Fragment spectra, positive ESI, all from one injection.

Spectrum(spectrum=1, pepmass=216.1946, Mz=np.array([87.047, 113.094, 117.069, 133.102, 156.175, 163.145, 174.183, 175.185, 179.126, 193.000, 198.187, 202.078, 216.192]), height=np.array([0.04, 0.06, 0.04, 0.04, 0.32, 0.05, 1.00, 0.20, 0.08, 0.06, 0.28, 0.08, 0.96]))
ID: Likely formula C12H25NO2 ([M+H]+, ion C12H26NO2+). A better scan would help confirm this. tR 4.6 min.
Candidates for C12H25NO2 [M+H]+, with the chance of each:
- CC(=O)NCCCCCCCCCCO (in silico), p=0.13
- CCCCCCCCN(CCO)C(C)=O (in silico), p=0.04
- none of these, p=0.83
Peaks:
- m/z 113.094 C7H13O+
- m/z 163.145 C12H19+
- m/z 174.183 C10H24NO+
- m/z 216.192 precursor

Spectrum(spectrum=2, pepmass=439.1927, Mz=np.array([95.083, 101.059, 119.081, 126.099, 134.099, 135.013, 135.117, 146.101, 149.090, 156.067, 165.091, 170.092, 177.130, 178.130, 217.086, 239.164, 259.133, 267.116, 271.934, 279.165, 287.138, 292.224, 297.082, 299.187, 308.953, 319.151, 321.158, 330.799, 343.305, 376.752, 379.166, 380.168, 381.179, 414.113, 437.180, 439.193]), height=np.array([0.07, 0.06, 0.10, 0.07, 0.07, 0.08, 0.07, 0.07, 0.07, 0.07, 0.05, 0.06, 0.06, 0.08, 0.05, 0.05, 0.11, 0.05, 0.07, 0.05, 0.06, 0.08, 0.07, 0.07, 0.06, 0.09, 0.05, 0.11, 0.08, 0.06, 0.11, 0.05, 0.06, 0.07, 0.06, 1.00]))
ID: Tentative composition C20H32NaO9+. A better scan would help confirm this. tR 4.6 min.

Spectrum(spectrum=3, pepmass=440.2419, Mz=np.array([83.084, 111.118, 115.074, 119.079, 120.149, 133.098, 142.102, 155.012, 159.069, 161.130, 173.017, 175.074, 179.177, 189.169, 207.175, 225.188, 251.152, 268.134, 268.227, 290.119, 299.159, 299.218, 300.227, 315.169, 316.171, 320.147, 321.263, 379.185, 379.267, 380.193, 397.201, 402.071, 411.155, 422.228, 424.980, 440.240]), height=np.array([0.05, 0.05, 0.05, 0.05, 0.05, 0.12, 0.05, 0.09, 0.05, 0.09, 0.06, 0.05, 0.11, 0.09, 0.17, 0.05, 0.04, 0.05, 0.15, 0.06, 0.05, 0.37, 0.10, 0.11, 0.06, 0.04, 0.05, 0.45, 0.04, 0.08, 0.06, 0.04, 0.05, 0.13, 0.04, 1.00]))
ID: Tentative composition C23H38NO5S+. A better scan would help confirm this. tR 4.5 min.
Peaks:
- m/z 83.084 C6H11+
- m/z 115.074 C6H11O2+
- m/z 133.098 C10H13+
- m/z 161.130 C12H17+
- m/z 175.074 C11H11O2+
- m/z 179.177 C13H23+
- m/z 207.175 C14H23O+
- m/z 268.134 C14H22NO2S+
- m/z 268.227 C16H30NO2+
- m/z 299.218 C17H31O4+
- m/z 397.201 C21H33O5S+
- m/z 422.228 C23H36NO4S+
- m/z 440.240 precursor

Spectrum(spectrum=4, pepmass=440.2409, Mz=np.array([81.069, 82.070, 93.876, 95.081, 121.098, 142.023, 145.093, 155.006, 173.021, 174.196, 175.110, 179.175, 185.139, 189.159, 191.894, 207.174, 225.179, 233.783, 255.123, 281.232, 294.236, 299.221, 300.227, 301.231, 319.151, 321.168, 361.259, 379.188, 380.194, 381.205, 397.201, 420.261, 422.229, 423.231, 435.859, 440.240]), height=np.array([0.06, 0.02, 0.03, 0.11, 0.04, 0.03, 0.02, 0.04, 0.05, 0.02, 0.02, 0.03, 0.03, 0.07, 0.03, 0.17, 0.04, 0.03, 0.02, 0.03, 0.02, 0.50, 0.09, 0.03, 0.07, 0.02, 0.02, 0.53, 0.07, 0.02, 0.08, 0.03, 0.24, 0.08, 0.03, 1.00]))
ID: Tentative composition C23H38NO5S+. A better scan would help confirm this. tR 4.5 min.
Peaks:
- m/z 81.069 C6H9+
- m/z 175.110 C12H15O+
- m/z 207.174 C14H23O+
- m/z 379.188 C21H31O4S+
- m/z 381.205 C21H33O4S+
- m/z 397.201 C21H33O5S+
- m/z 422.229 C23H36NO4S+
- m/z 440.240 precursor

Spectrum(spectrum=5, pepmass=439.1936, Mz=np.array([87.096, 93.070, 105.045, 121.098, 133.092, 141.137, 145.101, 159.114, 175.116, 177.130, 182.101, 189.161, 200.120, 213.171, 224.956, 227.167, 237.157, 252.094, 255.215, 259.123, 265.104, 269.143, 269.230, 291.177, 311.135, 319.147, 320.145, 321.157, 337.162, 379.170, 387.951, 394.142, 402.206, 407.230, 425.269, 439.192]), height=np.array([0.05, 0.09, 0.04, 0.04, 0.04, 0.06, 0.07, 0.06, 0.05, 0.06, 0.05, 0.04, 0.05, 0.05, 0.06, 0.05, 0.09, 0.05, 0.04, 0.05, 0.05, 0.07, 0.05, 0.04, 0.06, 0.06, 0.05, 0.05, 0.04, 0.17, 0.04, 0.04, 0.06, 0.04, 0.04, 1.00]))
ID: Tentative composition C20H32NaO9+. A better scan would help confirm this. tR 4.6 min.

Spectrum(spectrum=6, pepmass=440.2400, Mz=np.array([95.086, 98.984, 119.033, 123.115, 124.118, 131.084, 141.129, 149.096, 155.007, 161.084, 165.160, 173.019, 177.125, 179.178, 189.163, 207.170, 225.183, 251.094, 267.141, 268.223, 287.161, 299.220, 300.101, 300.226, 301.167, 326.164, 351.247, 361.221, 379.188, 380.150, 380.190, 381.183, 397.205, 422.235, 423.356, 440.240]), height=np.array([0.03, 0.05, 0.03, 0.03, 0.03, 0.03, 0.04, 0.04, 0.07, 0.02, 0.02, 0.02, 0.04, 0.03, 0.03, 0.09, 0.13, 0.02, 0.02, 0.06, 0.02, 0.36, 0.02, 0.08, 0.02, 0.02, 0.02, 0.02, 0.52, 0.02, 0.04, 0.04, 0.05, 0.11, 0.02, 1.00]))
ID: Tentative composition C23H38NO5S+. A better scan would help confirm this. tR 4.5 min.
Peaks:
- m/z 95.086 C7H11+
- m/z 119.033 C4H7O4+
- m/z 123.115 C9H15+
- m/z 131.084 C10H11+
- m/z 149.096 C10H13O+
- m/z 177.125 C12H17O+
- m/z 179.178 C13H23+
- m/z 189.163 C14H21+
- m/z 207.170 C14H23O+
- m/z 225.183 C14H25O2+
- m/z 251.094 C10H19O5S+
- m/z 268.223 C16H30NO2+
- m/z 287.161 C18H23O3+
- m/z 299.220 C17H31O4+
- m/z 351.247 C21H35O4+
- m/z 379.188 C21H31O4S+
- m/z 397.205 C21H33O5S+
- m/z 422.235 C23H36NO4S+
- m/z 440.240 precursor

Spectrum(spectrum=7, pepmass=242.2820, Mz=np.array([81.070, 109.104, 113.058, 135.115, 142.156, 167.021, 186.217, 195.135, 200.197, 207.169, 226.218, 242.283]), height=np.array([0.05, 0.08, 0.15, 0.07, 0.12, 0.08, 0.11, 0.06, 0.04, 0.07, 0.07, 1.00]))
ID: Tentative composition C16H36N+. tR 4.5 min.

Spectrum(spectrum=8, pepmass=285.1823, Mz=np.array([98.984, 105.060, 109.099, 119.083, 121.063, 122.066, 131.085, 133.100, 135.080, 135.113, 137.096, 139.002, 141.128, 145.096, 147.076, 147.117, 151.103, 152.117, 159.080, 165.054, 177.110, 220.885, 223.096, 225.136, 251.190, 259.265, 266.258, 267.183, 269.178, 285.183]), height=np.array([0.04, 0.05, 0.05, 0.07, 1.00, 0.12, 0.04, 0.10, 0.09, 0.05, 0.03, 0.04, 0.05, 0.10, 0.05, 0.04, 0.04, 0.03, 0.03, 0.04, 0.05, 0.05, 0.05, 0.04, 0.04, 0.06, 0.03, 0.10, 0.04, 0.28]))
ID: Tentatively Androsta-1,4-Dien-3,17-Dione, CC12C=CC(=O)C=C1CCC1C2CCC2(C)C(=O)CCC12 or a related isomer (C19H24O2, [M+H]+). tR 4.5 min.
Candidates, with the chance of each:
- Androsta-1,4-Dien-3,17-Dione, CC12C=CC(=O)C=C1CCC1C2CCC2(C)C(=O)CCC12 as [M+H]+, p=0.22
- CC12CCC3C(CCC4=CC(=O)C=CC43C)C1CC(=O)C2 as [M+H]+, p=0.11
- CC12C=CC(=O)C=C1CCC1C2CCC2(C)C(O)CCC12O as [M+H-H2O]+, p=0.08
- CC12C=CC(=O)C=C1CCC1C3CC=CC3(CO)CCC12 as [M+H]+, p=0.04
- none of these, p=0.55
Peaks:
- m/z 109.099 C8H13+
- m/z 119.083 C9H11+
- m/z 121.063 C8H9O+
- m/z 131.085 C10H11+
- m/z 133.100 C10H13+
- m/z 135.080 C9H11O+
- m/z 141.128 C9H17O+
- m/z 285.183 precursor

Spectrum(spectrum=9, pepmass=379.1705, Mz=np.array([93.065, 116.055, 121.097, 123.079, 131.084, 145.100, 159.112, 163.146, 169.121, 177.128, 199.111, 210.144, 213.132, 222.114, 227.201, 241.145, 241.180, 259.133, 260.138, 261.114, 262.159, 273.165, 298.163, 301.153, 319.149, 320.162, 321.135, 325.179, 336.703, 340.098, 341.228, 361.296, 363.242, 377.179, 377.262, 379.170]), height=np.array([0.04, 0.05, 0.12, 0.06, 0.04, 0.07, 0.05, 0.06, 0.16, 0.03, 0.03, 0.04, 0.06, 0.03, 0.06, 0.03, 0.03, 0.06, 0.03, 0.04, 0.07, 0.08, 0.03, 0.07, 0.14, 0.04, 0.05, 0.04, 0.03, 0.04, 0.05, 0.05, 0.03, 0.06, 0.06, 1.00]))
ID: Likely formula C18H28O7 ([M+Na]+, ion C18H28NaO7+). Class: Carboxylic acids and derivatives. A better scan would help confirm this. tR 4.6 min.
Peaks:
- m/z 123.079 C8H11O+
- m/z 131.084 C10H11+
- m/z 145.100 C11H13+
- m/z 169.121 C10H17O2+
- m/z 177.128 C12H17O+
- m/z 199.111 C14H15O+
- m/z 227.201 C14H27O2+
- m/z 259.133 C16H19O3+
- m/z 319.149 C16H24NaO5+
- m/z 379.170 precursor

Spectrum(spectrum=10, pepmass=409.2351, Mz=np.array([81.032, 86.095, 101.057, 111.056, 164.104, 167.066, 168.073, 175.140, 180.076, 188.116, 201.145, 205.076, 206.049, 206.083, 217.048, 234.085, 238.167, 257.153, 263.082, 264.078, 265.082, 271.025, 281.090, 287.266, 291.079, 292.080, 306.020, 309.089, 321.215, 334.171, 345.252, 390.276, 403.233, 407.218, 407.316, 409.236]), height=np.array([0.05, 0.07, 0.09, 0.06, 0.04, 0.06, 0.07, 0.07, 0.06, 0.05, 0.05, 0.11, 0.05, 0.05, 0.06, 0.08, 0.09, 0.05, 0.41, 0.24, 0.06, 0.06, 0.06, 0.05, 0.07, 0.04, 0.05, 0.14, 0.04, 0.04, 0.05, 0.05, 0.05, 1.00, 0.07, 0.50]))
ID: Tentative composition C24H34NaO4+. Another ion of the same compound would help confirm this. tR 4.6 min.

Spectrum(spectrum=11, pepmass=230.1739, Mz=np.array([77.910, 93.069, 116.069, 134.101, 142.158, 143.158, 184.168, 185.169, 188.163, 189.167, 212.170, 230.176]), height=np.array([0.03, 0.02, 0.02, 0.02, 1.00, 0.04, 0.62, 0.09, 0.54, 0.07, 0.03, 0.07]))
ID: Likely 2-acetamidodecanoic acid, CCCCCCCCC(NC(C)=O)C(=O)O (C12H23NO3, [M+H]+). Class: Carboxylic acids and derivatives. tR 4.6 min.
Candidates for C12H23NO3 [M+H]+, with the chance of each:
- 2-acetamidodecanoic acid, CCCCCCCCC(NC(C)=O)C(=O)O, p=0.72
- none of these, p=0.28
Peaks:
- m/z 142.158 C9H20N+
- m/z 184.168 C11H22NO+
- m/z 188.163 C10H22NO2+

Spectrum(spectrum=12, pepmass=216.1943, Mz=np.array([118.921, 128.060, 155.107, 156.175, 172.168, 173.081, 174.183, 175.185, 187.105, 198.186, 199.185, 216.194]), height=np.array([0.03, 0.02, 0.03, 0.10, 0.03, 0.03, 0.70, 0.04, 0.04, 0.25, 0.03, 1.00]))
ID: Likely formula C12H25NO2 ([M+H]+, ion C12H26NO2+). A better scan would help confirm this. tR 4.5 min.
Candidates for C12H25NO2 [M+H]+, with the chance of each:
- CC(=O)NCCCCCCCCCCO (in silico), p=0.09
- CCCCCCCCN(CCO)C(C)=O (in silico), p=0.05
- none of these, p=0.86
Peaks:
- m/z 156.175 C10H22N+
- m/z 172.168 C10H22NO+
- m/z 174.183 C10H24NO+
- m/z 216.194 precursor

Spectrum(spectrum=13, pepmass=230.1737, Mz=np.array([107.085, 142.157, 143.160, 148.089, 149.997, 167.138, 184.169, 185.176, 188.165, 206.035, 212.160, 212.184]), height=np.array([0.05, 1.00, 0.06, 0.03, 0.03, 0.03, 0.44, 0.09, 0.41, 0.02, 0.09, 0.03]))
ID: Likely 2-acetamidodecanoic acid, CCCCCCCCC(NC(C)=O)C(=O)O (C12H23NO3, [M+H]+). Class: Carboxylic acids and derivatives. tR 4.6 min.
Candidates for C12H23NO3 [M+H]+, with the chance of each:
- 2-acetamidodecanoic acid, CCCCCCCCC(NC(C)=O)C(=O)O, p=0.72
- none of these, p=0.28
Peaks:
- m/z 107.085 C8H11+
- m/z 142.157 C9H20N+
- m/z 184.169 C11H22NO+
- m/z 212.160 C12H22NO2+

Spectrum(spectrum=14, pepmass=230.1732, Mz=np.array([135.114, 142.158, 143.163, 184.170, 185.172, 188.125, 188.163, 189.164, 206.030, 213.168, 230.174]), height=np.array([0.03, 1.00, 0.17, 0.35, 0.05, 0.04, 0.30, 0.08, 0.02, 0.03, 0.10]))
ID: Likely 2-acetamidodecanoic acid, CCCCCCCCC(NC(C)=O)C(=O)O (C12H23NO3, [M+H]+). tR 4.5 min.
Candidates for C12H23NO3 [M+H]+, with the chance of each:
- 2-acetamidodecanoic acid, CCCCCCCCC(NC(C)=O)C(=O)O, p=0.73
- none of these, p=0.27
Peaks:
- m/z 142.158 C9H20N+
- m/z 184.170 C11H22NO+
- m/z 188.125 C9H18NO3+
- m/z 188.163 C10H22NO2+
- m/z 230.174 precursor

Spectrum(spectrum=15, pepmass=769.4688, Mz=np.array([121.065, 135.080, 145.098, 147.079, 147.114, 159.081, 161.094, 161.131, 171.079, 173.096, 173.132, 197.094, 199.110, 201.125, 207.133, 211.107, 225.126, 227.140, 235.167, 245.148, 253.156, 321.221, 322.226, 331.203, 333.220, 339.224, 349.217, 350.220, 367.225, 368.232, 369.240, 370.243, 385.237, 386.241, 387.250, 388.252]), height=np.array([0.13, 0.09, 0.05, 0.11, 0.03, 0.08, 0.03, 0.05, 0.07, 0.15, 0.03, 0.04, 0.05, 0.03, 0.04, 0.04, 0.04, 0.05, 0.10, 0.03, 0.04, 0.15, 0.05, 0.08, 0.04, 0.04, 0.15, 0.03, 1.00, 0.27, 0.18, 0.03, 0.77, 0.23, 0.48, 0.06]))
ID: Tentative composition C48H65O8+. tR 4.7 min.
Peaks:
- m/z 121.065 C8H9O+
- m/z 135.080 C9H11O+
- m/z 147.079 C10H11O+
- m/z 159.081 C11H11O+
- m/z 161.131 C12H17+
- m/z 171.079 C12H11O+
- m/z 173.096 C12H13O+
- m/z 197.094 C14H13O+
- m/z 199.110 C14H15O+
- m/z 225.126 C16H17O+
- m/z 227.140 C16H19O+
- m/z 235.167 C15H23O2+
- m/z 253.156 C18H21O+
- m/z 331.203 C24H27O+
- m/z 349.217 C17H33O7+
- m/z 367.225 C24H31O3+
- m/z 369.240 C24H33O3+
- m/z 385.237 C24H33O4+
- m/z 387.250 C24H35O4+

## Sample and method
Species: Homo sapiens
Instrument: maXis impact HD
Method: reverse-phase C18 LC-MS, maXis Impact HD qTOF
Extract: 90% ethanol-water
Material: stool (fecal swab)
Project: American Gut Phase 1 - Metabolomics
Accession: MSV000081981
